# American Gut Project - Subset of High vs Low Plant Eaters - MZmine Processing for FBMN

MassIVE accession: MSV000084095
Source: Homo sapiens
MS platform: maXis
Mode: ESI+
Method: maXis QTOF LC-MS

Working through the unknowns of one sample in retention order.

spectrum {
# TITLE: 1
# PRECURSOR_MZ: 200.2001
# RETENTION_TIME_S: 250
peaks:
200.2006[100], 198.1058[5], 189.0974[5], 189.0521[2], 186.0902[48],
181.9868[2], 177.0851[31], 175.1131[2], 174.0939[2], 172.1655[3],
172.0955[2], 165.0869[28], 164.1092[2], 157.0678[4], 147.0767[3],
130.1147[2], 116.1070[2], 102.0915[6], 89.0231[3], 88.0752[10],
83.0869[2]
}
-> Ion C12H26NO+, likely [M+H]+ of C12H25NO; structure open. Much of the strong signal is not assigned to this ion.

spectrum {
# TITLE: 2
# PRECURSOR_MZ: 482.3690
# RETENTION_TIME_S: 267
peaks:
465.3409[4] C24H49O8+ (loss of NH3), 228.2028[11], 227.1996[100] C14H27O2+, 133.0849[3], 89.0595[3]
}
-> [M+NH4]+ of C24H48O8; probably CCCCCCCCCCCC(=O)OCCOCCOCCOCCOCCOCCO or a near isomer. Class: Fatty Acyls.
Candidates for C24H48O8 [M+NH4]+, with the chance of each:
- CCCCCCCCCCCC(=O)OCCOCCOCCOCCOCCOCCO, p=0.77
- not listed, p=0.23

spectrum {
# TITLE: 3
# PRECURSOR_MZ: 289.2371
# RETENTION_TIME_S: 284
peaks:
228.2053[18], 227.1995[100] C14H27O2+ (loss of C2H6O2), 214.1680[2], 183.1748[11] C12H23O+ (loss of C4H10O3), 151.1566[3],
147.1167[3], 145.0562[3], 124.0835[2], 120.0908[4], 95.0864[4],
90.0632[3], 85.1025[4], 83.0842[7], 81.0734[3]
}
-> Ion C16H33O4+, likely [M+H]+ of C16H32O4; structure open. A better scan would help confirm this.
Candidates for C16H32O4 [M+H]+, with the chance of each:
- Diethylene glycol monolaurate, CCCCCCCCCCCC(=O)OCCOCCO, p=0.32
- 2-(1-hydroxyethoxy)ethyl 2-ethyl-5,6,6-trimethylheptanoate, CCC(CCC(C)C(C)(C)C)C(=O)OCCOC(C)O, p=0.06
- not listed, p=0.62

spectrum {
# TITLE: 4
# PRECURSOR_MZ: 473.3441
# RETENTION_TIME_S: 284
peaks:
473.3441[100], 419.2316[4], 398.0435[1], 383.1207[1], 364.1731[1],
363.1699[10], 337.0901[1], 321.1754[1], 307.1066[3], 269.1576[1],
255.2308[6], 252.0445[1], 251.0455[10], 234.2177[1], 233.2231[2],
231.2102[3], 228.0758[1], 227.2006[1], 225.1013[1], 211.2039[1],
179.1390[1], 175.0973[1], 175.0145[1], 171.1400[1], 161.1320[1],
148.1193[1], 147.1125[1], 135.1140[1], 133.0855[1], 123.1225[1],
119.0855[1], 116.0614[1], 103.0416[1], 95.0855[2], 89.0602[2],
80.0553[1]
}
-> Tentative composition C24H50NaO7+. Another ion of the same compound would help confirm this.

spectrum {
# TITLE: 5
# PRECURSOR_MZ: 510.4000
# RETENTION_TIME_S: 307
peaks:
493.3761[5], 256.2351[16], 255.2315[100] C16H31O2+, 177.1116[2], 133.0859[4]
}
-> [M+NH4]+ of C26H52O8; a weak lead is CCCCCCCCCCCCCC(=O)OCCOCCOCCOCCOCCOCCO or something close to it. Class: Fatty Acyls.
Candidates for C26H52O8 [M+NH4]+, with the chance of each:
- CCCCCCCCCCCCCC(=O)OCCOCCOCCOCCOCCOCCO, p=0.60
- not listed, p=0.40

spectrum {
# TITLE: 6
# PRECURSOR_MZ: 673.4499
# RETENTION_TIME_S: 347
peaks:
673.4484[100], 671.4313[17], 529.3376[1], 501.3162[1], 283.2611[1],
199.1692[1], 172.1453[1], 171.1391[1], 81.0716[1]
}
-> Ion C34H66NaO11+, likely [M+Na]+ of C34H66O11; structure open.

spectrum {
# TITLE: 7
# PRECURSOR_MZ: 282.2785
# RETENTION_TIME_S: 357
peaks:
282.2790[100] C18H36NO+ (precursor), 266.2513[6], 265.2524[8] C18H33O+ (loss of NH3), 247.2411[12] C18H31+ (loss of H2O + NH3), 240.2685[3] C16H34N+ (loss of C2H2O),
212.2053[8], 205.1961[3], 184.1766[3], 181.1606[4], 177.1629[4],
170.1515[6], 156.1380[10] C9H18NO+ (loss of C9H18), 149.1303[4], 142.1252[3], 139.1094[3],
128.1063[11] C7H14NO+ (loss of C11H22), 125.1320[5] C9H17+ (loss of C9H19NO), 125.0975[3], 123.1164[3] C9H15+ (loss of C9H21NO), 121.1008[3] C9H13+ (loss of C9H23NO),
114.0888[13], 113.0962[3] C7H13O+ (loss of C11H23N), 111.1170[12] C8H15+ (loss of C10H21NO), 111.0810[8] C7H11O+ (loss of C11H25N), 110.1031[2],
109.1012[6] C8H13+ (loss of C10H23NO), 100.0757[6] C5H10NO+ (loss of C13H26), 99.0780[5], 97.0988[9], 97.0638[5] C6H9O+ (loss of C12H27N),
95.0827[3], 89.0641[3], 86.0592[10] C4H8NO+ (loss of C14H28), 83.0846[10] C6H11+ (loss of C12H25NO), 81.0695[10] C6H9+,
79.0560[7]
}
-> Composition C18H36NO+; not identified further.

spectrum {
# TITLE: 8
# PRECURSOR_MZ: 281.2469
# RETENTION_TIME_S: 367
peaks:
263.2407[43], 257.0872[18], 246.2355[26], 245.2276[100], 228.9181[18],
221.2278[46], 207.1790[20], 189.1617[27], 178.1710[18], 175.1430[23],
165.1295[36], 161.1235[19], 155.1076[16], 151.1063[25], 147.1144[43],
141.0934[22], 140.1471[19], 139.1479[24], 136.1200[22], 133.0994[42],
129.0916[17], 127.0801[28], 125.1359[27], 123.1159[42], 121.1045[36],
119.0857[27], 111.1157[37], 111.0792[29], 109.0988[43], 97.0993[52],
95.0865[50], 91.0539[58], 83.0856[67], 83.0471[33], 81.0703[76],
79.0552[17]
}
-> Composition C18H33O2+; not identified further. Much of the strong signal is not assigned to this ion.

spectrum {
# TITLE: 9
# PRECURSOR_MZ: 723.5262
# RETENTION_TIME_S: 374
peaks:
721.4714[3], 720.4763[8], 719.4782[2], 312.2992[4], 311.2936[21] C20H39O2+,
228.2038[14], 227.2002[100] C14H27O2+, 172.1411[10], 171.1375[96] C10H19O2+
}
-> [M+H]+ of C38H74O12; a weak lead is CCCCCCCCCCCC(=O)OCCOCCOCCOCCOCCOCCOCCOCCOCCOC(=O)CCCCCCC or something close to it.
Candidates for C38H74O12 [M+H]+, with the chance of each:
- CCCCCCCCCCCC(=O)OCCOCCOCCOCCOCCOCCOCCOCCOCCOC(=O)CCCCCCC, p=0.67
- not listed, p=0.33

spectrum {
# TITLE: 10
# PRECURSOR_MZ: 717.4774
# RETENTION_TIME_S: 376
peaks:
717.4766[100] C36H70NaO12+ (precursor), 715.4613[8], 659.4746[1] C36H67O10+ (loss of H3NaO2), 546.3347[1], 545.3356[1],
490.2721[1], 489.2659[2] C22H42NaO10+, 433.2049[1] C18H34NaO10+, 363.1632[1], 331.1765[1],
319.1352[2] C12H24NaO8+, 312.2952[1], 311.2858[1], 275.1070[1] C19H15O2+, 231.0823[1] C8H16NaO6+,
227.2000[1] C14H27O2+, 173.0779[1] C6H14NaO4+, 171.1370[1] C10H19O2+, 135.1157[1] C10H15+, 133.0867[1]
}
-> Tentative composition C36H70NaO12+. A better scan would help confirm this.

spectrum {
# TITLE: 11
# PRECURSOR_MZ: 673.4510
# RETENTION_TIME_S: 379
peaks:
673.4512[100] C34H66NaO11+ (precursor), 629.4147[1], 616.4424[1], 615.4465[4], 541.3670[1] C28H54NaO8+ (loss of C6H12O3),
407.1865[1] C16H32NaO10+, 389.1719[1], 364.1666[1], 363.1636[2], 319.1353[1] C12H24NaO8+,
311.2946[1] C20H39O2+, 305.1548[1], 275.1132[1] C12H19O7+, 227.1989[3] C14H27O2+, 171.1379[3] C10H19O2+,
117.0915[1] C6H13O2+, 83.0878[1]
}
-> [M+Na]+ of C34H66O11; probably CCCCCCCCCCCCCCCCCC(=O)OCCOCCOCCOCCOCCOCCOCCOCC(=O)O or a near isomer.
Candidates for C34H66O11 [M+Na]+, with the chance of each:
- CCCCCCCCCCCCCCCCCC(=O)OCCOCCOCCOCCOCCOCCOCCOCC(=O)O, p=0.70
- not listed, p=0.30

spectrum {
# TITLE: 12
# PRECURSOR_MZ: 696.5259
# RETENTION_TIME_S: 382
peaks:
696.5251[47] C36H74NO11+ (precursor), 557.3669[3], 501.3058[3], 311.2919[7] C20H39O2+, 228.2039[13],
227.2000[100] C14H27O2+, 172.1404[8], 171.1375[93] C10H19O2+
}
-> [M+NH4]+ of C36H70O11; a weak lead is CCCCCCCCCCCC(=O)OCCOCCOCCOCCOCCOCCOCCOCCOC(=O)CCCCCCC or something close to it. Class: Fatty Acyls.
Candidates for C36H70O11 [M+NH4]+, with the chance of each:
- CCCCCCCCCCCC(=O)OCCOCCOCCOCCOCCOCCOCCOCCOC(=O)CCCCCCC, p=0.57
- CCCCCCCCCCCC(=O)OCCOCCOCCOCCOCCOCCOCCOCCOC(=O)C(CC)CCCC, p=0.13
- not listed, p=0.30

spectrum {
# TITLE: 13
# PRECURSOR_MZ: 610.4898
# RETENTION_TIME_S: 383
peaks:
610.4869[4] C32H68NO9+ (precursor), 593.4623[6] C32H65O9+ (loss of NH3), 331.1708[2], 313.3016[2], 312.2975[20],
311.2944[100] C20H39O2+, 133.0855[3], 89.0597[3]
}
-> [M+NH4]+ of C32H64O9; a weak lead is CCCCCCCCCCCCCCCCCC(=O)OCCOCCOCCOCCOCCOCCOCCO or something close to it. Class: Fatty Acyls.
Candidates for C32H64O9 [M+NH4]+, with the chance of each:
- CCCCCCCCCCCCCCCCCC(=O)OCCOCCOCCOCCOCCOCCOCCO, p=0.58
- not listed, p=0.42

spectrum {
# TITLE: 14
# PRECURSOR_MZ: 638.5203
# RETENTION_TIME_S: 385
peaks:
638.5194[100] C34H72NO9+ (precursor), 635.4111[2], 594.4648[6], 593.4642[10] C32H65O9+ (loss of C2H7N), 313.3014[4],
312.3007[22], 311.2935[98] C20H39O2+, 228.2029[5], 227.2004[25] C14H27O2+, 199.1686[31] C12H23O2+,
177.1129[6], 172.1366[4], 171.1373[19] C10H19O2+, 133.0867[3], 89.0615[3]
}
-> [M+NH4]+ of C34H68O9; probably CCCCCCCCCCCCCCCCCC(=O)OCCOCCOCCOCCOCCOCCOCCOCC or a near isomer.
Candidates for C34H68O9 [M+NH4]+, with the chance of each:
- CCCCCCCCCCCCCCCCCC(=O)OCCOCCOCCOCCOCCOCCOCCOCC, p=0.71
- not listed, p=0.29

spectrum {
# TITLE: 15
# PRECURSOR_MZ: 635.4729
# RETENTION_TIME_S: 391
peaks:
311.2946[5] C20H39O2+, 229.2089[3], 228.2038[14], 227.1996[100] C14H27O2+, 172.1381[6],
171.1373[97] C10H19O2+, 109.0986[2]
}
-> [M+H]+ of C34H66O10; a weak lead is CCCCCCCCCCCC(=O)OCCOCCOCCOCCOCCOCCOCCOC(=O)CCCCCCC or something close to it.
Candidates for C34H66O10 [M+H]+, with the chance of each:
- CCCCCCCCCCCC(=O)OCCOCCOCCOCCOCCOCCOCCOC(=O)CCCCCCC, p=0.69
- not listed, p=0.31

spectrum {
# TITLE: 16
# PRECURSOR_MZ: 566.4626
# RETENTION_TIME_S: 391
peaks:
549.4352[6] C30H61O8+ (loss of NH3), 313.2984[2], 312.2969[19], 311.2936[100] C20H39O2+, 133.0844[2],
89.0598[2]
}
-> [M+NH4]+ of C30H60O8; probably CCCCCCCCCCCCCCCCCC(=O)OCCOCCOCCOCCOCCOCCO or a near isomer. Class: Fatty Acyls.
Candidates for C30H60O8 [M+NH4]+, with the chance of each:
- CCCCCCCCCCCCCCCCCC(=O)OCCOCCOCCOCCOCCOCCO, p=0.72
- not listed, p=0.28
